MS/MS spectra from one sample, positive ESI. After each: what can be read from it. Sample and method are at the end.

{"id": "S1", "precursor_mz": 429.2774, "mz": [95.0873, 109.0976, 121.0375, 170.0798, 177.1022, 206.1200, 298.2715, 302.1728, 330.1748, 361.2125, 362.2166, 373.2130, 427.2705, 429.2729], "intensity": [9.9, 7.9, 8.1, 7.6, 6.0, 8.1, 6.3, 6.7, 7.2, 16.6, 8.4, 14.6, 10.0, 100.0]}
Precursor loses C4H8 to 373.2130, C5H8 to 361.2125. Formula: undetermined. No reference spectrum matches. Retention 5.5 min.

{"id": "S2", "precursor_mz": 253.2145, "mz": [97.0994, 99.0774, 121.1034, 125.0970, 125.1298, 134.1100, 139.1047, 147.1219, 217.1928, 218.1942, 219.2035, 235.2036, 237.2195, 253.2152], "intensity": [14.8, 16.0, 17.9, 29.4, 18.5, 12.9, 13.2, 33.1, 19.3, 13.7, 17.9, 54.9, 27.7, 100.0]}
The ion is C16H29O2+. A better scan would help confirm this. Retention 5.7 min.

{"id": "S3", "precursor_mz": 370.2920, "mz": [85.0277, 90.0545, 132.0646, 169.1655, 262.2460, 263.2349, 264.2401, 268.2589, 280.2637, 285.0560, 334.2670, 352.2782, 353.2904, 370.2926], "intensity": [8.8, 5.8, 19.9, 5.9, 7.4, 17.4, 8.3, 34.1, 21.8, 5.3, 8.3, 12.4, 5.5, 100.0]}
The ion is C21H40NO4+. A better scan would help confirm this. Retention 5.4 min.

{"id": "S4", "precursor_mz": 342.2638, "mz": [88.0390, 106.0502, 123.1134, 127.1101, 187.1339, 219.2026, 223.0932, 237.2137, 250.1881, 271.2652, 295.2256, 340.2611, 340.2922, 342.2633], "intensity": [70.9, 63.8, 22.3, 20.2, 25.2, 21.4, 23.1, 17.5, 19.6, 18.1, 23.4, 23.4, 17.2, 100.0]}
Best ion formula, uncertain: C19H36NO4+. Retention 5.6 min.

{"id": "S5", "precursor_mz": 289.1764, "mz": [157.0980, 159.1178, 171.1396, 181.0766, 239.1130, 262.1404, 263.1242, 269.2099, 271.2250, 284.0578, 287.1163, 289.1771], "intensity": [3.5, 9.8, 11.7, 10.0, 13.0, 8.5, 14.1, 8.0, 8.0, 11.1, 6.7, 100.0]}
Best ion formula, uncertain: C16H26NaO3+. This ion alone may not settle the call. Retention 5.6 min.

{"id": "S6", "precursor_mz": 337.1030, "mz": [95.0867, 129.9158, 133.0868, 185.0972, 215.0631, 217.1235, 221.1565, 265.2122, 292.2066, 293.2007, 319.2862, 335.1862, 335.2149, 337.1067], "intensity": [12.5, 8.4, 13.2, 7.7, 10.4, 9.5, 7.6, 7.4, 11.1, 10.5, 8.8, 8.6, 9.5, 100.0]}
Best ion formula, uncertain: C18H18NaO5+. This ion alone may not settle the call. Retention 5.5 min.

{"id": "S7", "precursor_mz": 407.2048, "mz": [95.0872, 110.0669, 123.0800, 147.1187, 149.1343, 185.1264, 231.0374, 272.0829, 303.1679, 327.2506, 328.2511, 382.0829, 405.2230, 407.2098], "intensity": [4.7, 2.9, 2.9, 2.6, 4.9, 2.8, 2.9, 2.6, 9.4, 100.0, 21.7, 2.5, 2.6, 14.4], "ann": ["", "", "", "", "", "", "", "", "", "C17H36NaO4+ loss of SO3", "", "", "", "C17H36NaO7S+ precursor"]}
Likely formula C17H36O7S ([M+Na]+, ion C17H36NaO7S+). A better scan would help confirm this. Retention 5.6 min.
Structure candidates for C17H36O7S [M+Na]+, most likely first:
2-[2-(2-undecoxyethoxy)ethoxy]ethyl hydrogen sulfate, CCCCCCCCCCCOCCOCCOCCOS(=O)(=O)O (38%)
other (62%)

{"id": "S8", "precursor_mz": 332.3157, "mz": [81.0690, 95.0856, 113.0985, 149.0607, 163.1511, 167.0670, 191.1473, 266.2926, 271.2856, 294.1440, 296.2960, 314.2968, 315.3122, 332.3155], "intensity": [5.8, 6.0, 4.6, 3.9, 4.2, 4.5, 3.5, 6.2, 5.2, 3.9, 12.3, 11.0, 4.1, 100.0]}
Best ion formula, uncertain: C19H42NO3+. A better scan would help confirm this. Retention 5.6 min.

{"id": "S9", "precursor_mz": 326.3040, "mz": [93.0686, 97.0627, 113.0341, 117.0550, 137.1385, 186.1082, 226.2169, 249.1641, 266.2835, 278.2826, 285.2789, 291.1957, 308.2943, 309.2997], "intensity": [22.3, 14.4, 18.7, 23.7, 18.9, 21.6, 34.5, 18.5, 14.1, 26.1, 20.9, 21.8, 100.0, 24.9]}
The ion is C20H40NO2+. Retention 5.5 min.

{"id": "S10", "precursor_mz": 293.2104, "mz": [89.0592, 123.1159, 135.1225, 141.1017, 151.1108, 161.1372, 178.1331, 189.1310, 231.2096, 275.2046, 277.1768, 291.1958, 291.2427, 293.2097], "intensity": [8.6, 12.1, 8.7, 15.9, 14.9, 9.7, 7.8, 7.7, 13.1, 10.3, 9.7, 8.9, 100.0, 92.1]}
Best ion formula, uncertain: C18H29O3+. Retention 5.7 min.

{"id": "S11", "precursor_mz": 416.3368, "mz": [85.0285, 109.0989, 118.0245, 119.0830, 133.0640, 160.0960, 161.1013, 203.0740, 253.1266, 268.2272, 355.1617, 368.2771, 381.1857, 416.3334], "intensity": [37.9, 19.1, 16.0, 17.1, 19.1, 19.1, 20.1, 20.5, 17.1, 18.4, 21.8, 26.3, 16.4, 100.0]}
Best ion formula, uncertain: C23H46NO5+. A better scan would help confirm this. Retention 5.7 min.

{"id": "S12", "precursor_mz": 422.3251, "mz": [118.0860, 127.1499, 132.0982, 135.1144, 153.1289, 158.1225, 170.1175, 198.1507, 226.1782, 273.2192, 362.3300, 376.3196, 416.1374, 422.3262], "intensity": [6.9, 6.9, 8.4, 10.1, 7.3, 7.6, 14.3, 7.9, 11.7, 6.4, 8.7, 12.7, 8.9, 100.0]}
Best ion formula, uncertain: C25H44NO4+. Retention 5.6 min.

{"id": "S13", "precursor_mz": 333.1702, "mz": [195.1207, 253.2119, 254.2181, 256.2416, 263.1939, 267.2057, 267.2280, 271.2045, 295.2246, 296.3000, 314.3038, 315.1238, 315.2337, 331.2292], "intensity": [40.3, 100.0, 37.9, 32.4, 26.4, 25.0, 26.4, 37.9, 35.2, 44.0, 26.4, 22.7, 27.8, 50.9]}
Tentatively C12-ae1s (tentative), CCCCCCCCCCCCOCCOS(=O)(=O)O or a related isomer (C14H30O5S, [M+Na]+). Retention 5.7 min.

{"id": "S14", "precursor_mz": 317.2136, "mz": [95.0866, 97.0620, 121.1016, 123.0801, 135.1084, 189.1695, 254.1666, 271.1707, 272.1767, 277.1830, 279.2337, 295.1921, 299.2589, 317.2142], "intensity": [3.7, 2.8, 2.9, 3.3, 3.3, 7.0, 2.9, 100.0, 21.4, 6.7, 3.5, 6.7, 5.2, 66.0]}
Precursor loses C2H6O to 271.1707. Ranked ion formulas (unconfirmed): C17H33O3S+ 0.25. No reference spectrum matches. Retention 5.5 min.

{"id": "S15", "precursor_mz": 245.1742, "mz": [97.0993, 125.0968, 135.0764, 153.0915, 171.1044, 199.1309, 217.1430, 218.1473, 219.1413, 245.1746], "intensity": [4.6, 11.0, 2.9, 3.1, 2.1, 2.8, 100.0, 7.7, 3.1, 11.3], "ann": ["", "C8H13O+", "", "", "", "", "C11H21O4+ loss of C2H4", "", "", "C13H25O4+ precursor"]}
Likely formula C13H24O4 ([M+H]+, ion C13H25O4+). Likely class: Fatty Acyls. A better scan would help confirm this. Retention 5.7 min.
Structure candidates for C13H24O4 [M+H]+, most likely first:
Diethyl azelate, CCOC(=O)CCCCCCCC(=O)OCC (11%)
diethyl 2-hexylpropanedioate, CCCCCCC(C(=O)OCC)C(=O)OCC (5%)
other (84%)

{"id": "S16", "precursor_mz": 291.2424, "mz": [95.0855, 107.0839, 121.1026, 135.1182, 141.1014, 149.1313, 155.1183, 163.1493, 175.1454, 209.1659, 231.2095, 248.2366, 274.2145, 291.2427], "intensity": [4.1, 3.6, 4.1, 3.9, 6.7, 5.6, 1.8, 1.8, 2.0, 1.7, 14.3, 4.1, 1.5, 100.0], "ann": ["C7H11+", "", "", "", "C7H13N2O+", "C11H17+", "C8H15N2O+", "", "", "C12H21N2O+ loss of C6H10", "C17H27+ loss of CH4N2O", "C17H30N+ loss of HNCO", "C18H28NO+ loss of NH3", "C18H31N2O+ precursor"]}
Likely formula C18H30N2O ([M+H]+, ion C18H31N2O+). Retention 5.7 min.

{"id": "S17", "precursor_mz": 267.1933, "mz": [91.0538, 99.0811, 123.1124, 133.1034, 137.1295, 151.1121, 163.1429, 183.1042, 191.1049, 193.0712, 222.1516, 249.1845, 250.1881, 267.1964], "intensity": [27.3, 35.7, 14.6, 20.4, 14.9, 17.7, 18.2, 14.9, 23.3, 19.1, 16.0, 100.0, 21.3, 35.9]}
Best ion formula, uncertain: C16H27O3+. Retention 5.5 min.

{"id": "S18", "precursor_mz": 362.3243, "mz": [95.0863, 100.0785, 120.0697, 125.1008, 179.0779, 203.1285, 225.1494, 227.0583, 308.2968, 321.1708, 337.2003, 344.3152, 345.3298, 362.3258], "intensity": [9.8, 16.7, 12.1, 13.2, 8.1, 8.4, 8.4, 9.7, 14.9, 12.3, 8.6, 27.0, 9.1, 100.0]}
Best ion formula, uncertain: C20H44NO4+. Retention 5.5 min.

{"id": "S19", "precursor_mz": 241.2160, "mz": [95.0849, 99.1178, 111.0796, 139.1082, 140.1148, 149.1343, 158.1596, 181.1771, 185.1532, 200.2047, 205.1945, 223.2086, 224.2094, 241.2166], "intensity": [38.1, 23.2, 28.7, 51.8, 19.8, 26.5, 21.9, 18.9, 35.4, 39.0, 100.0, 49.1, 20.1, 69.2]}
Likely formula C15H28O2 ([M+H]+, ion C15H29O2+). Retention 5.6 min.

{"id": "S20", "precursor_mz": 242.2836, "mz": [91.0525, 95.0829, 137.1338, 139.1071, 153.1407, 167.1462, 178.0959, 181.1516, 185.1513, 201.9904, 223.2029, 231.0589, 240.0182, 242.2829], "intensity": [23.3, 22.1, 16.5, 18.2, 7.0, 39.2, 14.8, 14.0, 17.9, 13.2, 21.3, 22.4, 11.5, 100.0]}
Best ion formula, uncertain: C16H36N+. Some main peaks are unassigned, so the spectrum may be mixed. Retention 5.7 min.

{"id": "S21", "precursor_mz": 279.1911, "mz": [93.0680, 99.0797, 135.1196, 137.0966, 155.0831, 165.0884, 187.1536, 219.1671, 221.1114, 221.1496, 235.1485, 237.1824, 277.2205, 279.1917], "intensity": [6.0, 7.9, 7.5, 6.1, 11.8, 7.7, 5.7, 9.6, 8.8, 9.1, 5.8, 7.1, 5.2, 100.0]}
Best ion formula, uncertain: C15H28NaO3+. This ion alone may not settle the call. Retention 5.6 min.

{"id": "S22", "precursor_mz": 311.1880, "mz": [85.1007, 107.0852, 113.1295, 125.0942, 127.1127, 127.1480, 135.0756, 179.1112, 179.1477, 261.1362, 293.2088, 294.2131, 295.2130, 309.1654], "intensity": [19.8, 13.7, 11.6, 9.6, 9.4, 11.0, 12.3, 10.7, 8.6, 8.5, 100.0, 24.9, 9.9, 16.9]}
Best ion formula, uncertain: C14H31O5S+. Some main peaks are unassigned, so the spectrum may be mixed. Retention 5.7 min.

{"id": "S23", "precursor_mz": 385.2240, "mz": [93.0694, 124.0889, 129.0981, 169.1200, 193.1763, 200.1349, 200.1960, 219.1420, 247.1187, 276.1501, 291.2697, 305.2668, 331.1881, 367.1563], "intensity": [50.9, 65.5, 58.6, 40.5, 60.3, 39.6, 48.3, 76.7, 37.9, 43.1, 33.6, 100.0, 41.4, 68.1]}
The ion is C17H37O7S+. A better scan would help confirm this. Retention 5.7 min.

{"id": "S24", "precursor_mz": 315.1221, "mz": [105.0338, 149.0590, 150.0627, 268.2629, 269.2658, 313.3213], "intensity": [14.2, 100.0, 14.3, 10.6, 4.1, 24.8], "ann": ["C7H5O+ benzoyl", "C9H9O2+", "", "", "", ""]}
Likely Diethylene glycol dibenzoate, O=C(OCCOCCOC(=O)c1ccccc1)c1ccccc1 (C18H18O5, [M+H]+). A better scan would help confirm this. Retention 5.4 min.
Structure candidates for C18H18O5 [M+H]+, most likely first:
Diethylene glycol dibenzoate, O=C(OCCOCCOC(=O)c1ccccc1)c1ccccc1 (86%)
other (14%)

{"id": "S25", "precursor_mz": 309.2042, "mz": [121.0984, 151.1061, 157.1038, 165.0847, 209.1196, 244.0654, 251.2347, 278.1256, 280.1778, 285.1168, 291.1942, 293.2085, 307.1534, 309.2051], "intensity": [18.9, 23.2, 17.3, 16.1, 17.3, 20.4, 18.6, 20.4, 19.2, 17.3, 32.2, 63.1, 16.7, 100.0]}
Best ion formula, uncertain: C18H29O4+. A better scan would help confirm this. Retention 5.5 min.

{"id": "S26", "precursor_mz": 423.3562, "mz": [99.0456, 178.0974, 320.2949, 321.2970, 423.3555], "intensity": [2.0, 2.7, 100.0, 30.0, 23.0], "ann": ["", "", "C21H38NO+", "", "C25H47N2O3+ precursor"]}
Best ion formula, uncertain: C25H47N2O3+. A better scan would help confirm this. Retention 5.6 min.
Structure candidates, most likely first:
CCCCCCC(O)CC=CCCCCCCCC(=O)NCCC[N+](C)(C)CC(=O)[O-] as [M+H-H2O]+ (27%)
CCCCCC=CCC=CCCCCCCCC(=O)NCCC[N+](C)(C)CC(=O)[O-] as [M+H]+ (6%)
other (67%)

{"id": "S27", "precursor_mz": 375.1530, "mz": [109.1002, 149.0587, 159.0751, 189.1175, 259.0759, 265.1678, 330.2837, 332.3038, 339.2617, 349.1154, 350.1092, 352.1414, 373.2404, 373.3694], "intensity": [12.3, 100.0, 9.1, 6.9, 10.1, 7.0, 8.1, 11.2, 8.1, 9.4, 8.4, 7.6, 6.6, 6.6], "ann": ["C8H13+", "C9H9O2+", "C6H11N2O3+", "", "C18H11O2+", "", "", "", "", "", "", "", "", ""]}
Best ion formula, uncertain: C19H23N2O6+. A better scan would help confirm this. Retention 5.5 min.

{"id": "S28", "precursor_mz": 329.3148, "mz": [127.0837, 128.0688, 149.0571, 153.1615, 168.0611, 217.1893, 250.1524, 252.9926, 261.2248, 268.2628, 269.2642, 288.1852, 295.1075, 329.3132], "intensity": [7.0, 13.6, 26.1, 11.2, 7.2, 9.2, 9.2, 10.2, 7.9, 100.0, 8.6, 8.8, 7.3, 91.8], "ann": ["", "", "", "", "", "C11H25N2O2+", "", "", "", "C17H34NO+ loss of C2H7NO", "", "", "", "C19H41N2O2+ precursor"]}
Likely formula C19H40N2O2 ([M+H]+, ion C19H41N2O2+). A better scan would help confirm this. Retention 5.4 min.
Structure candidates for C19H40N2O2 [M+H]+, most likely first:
N,N-dimethyl-3-(tetradecanoylamino)propan-1-amine oxide, CCCCCCCCCCCCCC(=O)NCCC[N+](C)(C)[O-] (42%)
other (58%)

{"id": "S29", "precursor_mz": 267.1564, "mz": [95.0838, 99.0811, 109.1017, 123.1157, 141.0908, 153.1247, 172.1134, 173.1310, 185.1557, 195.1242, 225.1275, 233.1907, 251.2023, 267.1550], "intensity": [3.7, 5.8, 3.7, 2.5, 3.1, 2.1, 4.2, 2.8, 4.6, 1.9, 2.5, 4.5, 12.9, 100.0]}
Low-mass fragments fit 109.1017 C8H13+, 99.0811 C6H11O+. Formula: undetermined. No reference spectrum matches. Retention 5.7 min.

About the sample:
Sample origin: Homo sapiens
MS platform: maXis
Preparation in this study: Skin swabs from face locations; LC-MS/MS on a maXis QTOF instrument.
Treatment: Colgate facial cleanser
Material: facial skin swab
Time: day 14, 88 hours after use
Data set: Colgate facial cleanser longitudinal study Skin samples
